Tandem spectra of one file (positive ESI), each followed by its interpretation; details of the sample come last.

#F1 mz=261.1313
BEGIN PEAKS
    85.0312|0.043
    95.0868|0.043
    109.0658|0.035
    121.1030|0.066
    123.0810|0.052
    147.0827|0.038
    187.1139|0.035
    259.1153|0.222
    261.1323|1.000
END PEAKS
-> Tentative formulas, best first: C16H21OS+ (76% of fragment height). Small ions: 95.0868 C7H11+. RT = 9.3 min

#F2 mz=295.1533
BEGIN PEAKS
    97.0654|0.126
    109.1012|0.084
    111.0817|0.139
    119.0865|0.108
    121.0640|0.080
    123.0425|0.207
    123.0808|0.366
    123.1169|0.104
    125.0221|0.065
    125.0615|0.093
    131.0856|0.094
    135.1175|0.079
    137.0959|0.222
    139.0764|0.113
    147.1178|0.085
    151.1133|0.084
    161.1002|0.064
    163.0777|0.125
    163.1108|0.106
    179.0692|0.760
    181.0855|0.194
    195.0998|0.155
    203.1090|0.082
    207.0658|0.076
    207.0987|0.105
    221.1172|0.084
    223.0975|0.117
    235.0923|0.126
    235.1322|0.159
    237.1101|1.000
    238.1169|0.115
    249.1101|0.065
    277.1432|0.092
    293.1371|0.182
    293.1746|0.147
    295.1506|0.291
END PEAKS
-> Tentative formulas, best first: C16H23O5+ (80% of fragment height). Top candidate: [M+H]+ of C16H22O5. Assuming C16H23O5+: fragments: 277.1432 C16H21O4+, 249.1101 C14H17O4+, 223.0975 C12H15O4+, 221.1172 C13H17O3+, 207.0658 C11H11O4+, 163.1108 C11H15O+, 151.1133 C10H15O+, 147.1178 C11H15+, 139.0764 C8H11O2+, 137.0959 C9H13O+, 135.1175 C10H15+, 131.0856 C10H11+, 125.0221 C6H5O3+, 123.1169 C9H15+, 121.0640 C8H9O+, 119.0865 C9H11+, 111.0817 C7H11O+, 109.1012 C8H13+, 97.0654 C6H9O+. Losses from the precursor: C5H8O4 to 163.1108. RT = 9.7 min

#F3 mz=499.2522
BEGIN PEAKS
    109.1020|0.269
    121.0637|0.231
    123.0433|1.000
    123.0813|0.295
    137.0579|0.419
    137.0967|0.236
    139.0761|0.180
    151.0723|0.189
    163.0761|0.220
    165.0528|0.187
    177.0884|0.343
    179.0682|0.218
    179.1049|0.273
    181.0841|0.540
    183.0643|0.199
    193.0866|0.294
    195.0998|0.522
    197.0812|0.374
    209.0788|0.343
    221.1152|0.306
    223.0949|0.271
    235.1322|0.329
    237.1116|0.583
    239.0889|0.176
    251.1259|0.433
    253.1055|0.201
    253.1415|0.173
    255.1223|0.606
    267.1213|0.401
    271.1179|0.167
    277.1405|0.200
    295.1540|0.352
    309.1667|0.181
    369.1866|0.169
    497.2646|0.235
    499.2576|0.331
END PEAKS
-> Tentative formulas, best first: C23H40NaO10+ (100% of fragment height). Small ions: 109.1020 C8H13+. RT = 9.9 min

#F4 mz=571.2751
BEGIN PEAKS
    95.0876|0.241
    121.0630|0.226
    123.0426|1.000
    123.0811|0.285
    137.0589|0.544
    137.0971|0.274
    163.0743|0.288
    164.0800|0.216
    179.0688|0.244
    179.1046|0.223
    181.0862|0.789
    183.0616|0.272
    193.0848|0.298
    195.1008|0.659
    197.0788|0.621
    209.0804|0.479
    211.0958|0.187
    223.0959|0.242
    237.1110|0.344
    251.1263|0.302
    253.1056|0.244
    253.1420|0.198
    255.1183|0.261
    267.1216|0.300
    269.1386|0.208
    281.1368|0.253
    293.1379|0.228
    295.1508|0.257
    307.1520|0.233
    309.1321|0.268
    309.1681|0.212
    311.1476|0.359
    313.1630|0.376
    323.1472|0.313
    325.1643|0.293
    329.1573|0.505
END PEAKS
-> Tentative formulas, best first: C28H43O12+ (96% of fragment height). RT = 9.7 min

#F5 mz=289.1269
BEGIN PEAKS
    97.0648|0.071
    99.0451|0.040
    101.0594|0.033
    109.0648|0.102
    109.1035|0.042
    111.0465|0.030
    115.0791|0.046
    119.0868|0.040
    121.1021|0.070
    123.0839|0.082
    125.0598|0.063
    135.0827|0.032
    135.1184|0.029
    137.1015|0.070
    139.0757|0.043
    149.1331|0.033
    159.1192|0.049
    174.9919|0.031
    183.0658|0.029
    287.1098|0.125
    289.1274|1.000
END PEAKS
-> Losses from the precursor: C6H12O6 to 109.0648. Small ions: 149.1331 C11H17+, 135.1184 C10H15+, 121.1021 C9H13+. RT = 9.8 min

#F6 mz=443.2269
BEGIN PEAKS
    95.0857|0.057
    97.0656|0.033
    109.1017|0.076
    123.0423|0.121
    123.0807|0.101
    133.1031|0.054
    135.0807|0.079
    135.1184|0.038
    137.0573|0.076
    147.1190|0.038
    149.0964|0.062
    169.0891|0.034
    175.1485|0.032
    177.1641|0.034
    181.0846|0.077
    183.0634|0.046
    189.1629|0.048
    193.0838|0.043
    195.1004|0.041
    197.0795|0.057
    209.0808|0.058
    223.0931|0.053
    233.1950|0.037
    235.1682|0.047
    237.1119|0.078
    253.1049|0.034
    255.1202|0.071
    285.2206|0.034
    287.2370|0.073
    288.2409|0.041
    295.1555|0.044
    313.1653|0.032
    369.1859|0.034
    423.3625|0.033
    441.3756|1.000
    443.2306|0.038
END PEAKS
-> Ion formula probably C20H36NaO9+. A better scan would help confirm this. Some main peaks are unassigned, so the spectrum may be mixed. RT = 9.3 min

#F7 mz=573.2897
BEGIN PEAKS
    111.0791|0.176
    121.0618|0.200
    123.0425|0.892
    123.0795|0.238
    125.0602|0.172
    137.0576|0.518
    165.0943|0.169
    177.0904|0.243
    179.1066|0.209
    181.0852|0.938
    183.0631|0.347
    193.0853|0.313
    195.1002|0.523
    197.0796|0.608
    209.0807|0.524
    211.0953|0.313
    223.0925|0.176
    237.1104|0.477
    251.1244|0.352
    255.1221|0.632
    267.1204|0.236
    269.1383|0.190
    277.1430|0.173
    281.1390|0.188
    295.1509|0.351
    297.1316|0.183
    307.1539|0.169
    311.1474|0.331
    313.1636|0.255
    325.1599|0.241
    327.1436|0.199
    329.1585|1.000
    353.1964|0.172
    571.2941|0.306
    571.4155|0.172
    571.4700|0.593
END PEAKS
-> Tentative formulas, best first: C26H46NaO12+ (90% of fragment height). RT = 9.6 min

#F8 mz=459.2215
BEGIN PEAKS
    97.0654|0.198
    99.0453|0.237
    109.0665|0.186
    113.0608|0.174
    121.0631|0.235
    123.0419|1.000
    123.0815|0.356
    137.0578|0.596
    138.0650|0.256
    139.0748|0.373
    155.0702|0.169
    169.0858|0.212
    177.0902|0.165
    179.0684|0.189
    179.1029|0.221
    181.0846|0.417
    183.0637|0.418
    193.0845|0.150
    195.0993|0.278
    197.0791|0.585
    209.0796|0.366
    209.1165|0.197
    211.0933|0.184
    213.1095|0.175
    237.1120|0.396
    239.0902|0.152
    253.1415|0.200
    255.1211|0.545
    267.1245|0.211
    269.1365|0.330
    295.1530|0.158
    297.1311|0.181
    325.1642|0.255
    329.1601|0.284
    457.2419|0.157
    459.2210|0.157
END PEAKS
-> Likely magnesium adduct ion: MgC16H38N3O8Cl+. RT = 10.0 min

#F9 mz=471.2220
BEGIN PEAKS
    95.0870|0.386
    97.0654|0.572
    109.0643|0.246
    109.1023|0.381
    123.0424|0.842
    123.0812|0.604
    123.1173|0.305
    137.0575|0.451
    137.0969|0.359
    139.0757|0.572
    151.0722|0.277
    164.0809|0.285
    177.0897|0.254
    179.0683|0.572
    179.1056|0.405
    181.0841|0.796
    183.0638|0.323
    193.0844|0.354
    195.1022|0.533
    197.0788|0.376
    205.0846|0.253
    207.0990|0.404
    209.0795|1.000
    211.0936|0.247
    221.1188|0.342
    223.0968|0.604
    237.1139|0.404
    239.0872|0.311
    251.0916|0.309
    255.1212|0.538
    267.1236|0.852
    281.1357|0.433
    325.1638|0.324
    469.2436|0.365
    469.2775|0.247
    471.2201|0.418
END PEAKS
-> Losses from the precursor: C6H10O4 to 325.1638. Small ions: 123.1173 C9H15+, 109.1023 C8H13+, 95.0870 C7H11+. RT = 9.6 min

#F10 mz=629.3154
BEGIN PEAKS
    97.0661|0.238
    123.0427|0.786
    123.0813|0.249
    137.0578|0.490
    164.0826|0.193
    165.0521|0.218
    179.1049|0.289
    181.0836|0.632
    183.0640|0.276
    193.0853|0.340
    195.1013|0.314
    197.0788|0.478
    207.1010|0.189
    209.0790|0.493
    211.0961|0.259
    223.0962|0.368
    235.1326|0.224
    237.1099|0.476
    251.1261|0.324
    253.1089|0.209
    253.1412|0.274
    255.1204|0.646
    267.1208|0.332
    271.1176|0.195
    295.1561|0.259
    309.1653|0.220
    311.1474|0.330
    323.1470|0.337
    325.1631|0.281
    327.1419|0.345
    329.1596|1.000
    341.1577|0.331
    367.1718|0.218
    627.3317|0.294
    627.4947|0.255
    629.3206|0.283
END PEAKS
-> Tentative formulas, best first: C29H50NaO13+ (96% of fragment height). Small ions: 97.0661 C6H9O+. RT = 9.9 min

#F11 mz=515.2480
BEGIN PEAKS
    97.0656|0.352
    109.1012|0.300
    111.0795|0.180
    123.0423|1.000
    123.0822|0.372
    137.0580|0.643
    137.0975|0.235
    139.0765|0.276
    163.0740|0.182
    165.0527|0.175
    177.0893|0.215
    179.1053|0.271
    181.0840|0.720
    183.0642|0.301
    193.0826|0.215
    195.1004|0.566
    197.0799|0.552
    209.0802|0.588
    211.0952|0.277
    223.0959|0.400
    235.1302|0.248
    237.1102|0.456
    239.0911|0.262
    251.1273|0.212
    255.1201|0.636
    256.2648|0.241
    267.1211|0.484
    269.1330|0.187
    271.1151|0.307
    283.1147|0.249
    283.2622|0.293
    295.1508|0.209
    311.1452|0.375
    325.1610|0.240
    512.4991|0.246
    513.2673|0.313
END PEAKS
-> Small ions: 137.0975 C9H13O+. RT = 10.0 min

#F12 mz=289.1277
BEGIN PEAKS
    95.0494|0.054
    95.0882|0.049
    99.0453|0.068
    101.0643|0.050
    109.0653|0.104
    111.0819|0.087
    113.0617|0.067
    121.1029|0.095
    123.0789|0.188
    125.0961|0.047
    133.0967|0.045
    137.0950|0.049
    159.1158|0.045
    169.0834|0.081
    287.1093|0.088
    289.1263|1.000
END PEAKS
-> Losses from the precursor: C6H12O6 to 109.0653. Small ions: 111.0819 C7H11O+, 99.0453 C5H7O2+. RT = 9.3 min

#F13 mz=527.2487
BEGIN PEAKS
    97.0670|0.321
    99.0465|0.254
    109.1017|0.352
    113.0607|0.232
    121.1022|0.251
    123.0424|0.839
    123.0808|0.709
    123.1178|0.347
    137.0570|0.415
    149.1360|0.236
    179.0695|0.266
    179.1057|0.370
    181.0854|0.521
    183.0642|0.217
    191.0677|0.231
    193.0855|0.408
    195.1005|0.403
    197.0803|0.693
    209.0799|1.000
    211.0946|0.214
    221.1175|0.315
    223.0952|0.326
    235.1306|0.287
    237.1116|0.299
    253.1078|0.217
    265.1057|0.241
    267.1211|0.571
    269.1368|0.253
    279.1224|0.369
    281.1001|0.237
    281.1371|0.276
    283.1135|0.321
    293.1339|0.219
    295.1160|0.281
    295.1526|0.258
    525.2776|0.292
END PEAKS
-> Tentative formulas, best first: C26H39O11+ (87% of fragment height). Small ions: 123.1178 C9H15+, 121.1022 C9H13+, 109.1017 C8H13+. RT = 9.9 min

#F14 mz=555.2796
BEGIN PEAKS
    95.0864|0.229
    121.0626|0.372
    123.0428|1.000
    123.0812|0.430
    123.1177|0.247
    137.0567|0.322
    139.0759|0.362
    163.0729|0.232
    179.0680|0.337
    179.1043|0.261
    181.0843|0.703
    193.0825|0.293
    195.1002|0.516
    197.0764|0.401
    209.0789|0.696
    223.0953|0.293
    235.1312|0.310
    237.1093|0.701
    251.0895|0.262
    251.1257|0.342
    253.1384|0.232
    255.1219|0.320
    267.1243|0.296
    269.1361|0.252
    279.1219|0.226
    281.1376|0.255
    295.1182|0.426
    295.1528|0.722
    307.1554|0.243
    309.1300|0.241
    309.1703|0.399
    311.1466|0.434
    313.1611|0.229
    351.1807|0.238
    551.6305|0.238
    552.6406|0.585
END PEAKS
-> Small ions: 123.1177 C9H15+, 95.0864 C7H11+. RT = 9.5 min

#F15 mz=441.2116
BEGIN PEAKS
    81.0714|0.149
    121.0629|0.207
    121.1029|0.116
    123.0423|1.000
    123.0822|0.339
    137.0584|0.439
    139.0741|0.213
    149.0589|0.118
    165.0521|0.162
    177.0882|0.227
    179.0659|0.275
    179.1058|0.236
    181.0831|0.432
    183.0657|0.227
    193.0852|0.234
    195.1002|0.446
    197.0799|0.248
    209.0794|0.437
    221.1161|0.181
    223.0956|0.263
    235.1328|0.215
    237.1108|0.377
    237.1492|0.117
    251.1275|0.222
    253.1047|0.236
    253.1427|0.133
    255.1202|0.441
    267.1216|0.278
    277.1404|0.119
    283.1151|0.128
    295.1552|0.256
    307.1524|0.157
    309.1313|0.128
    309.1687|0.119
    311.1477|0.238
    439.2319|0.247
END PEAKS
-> C20H34NaO9+; most likely C20H34O9 as [M+Na]+. No structure assigned. A better scan would help confirm this. RT = 9.9 min.
Assigned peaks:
  309.1313 = C14H22NaO6+ (C6H12O3 lost)
  277.1404 = C14H22NaO4+ (C6H12O5 lost)
  237.1492 = C14H21O3+
  165.0521 = C7H10NaO3+
  121.0629 = C6H10NaO+
  81.0714 = C6H9+

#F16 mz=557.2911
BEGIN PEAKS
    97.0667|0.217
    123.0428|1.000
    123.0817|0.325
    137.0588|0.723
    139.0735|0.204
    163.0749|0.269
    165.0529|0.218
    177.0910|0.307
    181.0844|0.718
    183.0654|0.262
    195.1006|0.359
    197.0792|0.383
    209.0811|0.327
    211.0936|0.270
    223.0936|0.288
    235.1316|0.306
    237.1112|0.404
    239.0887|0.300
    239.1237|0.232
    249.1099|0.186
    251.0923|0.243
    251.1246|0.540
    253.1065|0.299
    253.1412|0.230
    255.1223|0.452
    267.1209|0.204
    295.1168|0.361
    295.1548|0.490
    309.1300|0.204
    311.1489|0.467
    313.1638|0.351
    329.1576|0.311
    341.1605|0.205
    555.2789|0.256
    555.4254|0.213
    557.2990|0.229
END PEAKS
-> No annotation. RT = 9.3 min

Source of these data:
Acquired on: maXis
Study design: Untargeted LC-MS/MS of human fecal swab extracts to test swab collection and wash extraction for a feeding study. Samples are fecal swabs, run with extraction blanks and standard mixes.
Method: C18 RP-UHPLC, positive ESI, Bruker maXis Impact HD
Run type: blank
Dataset: feeding study
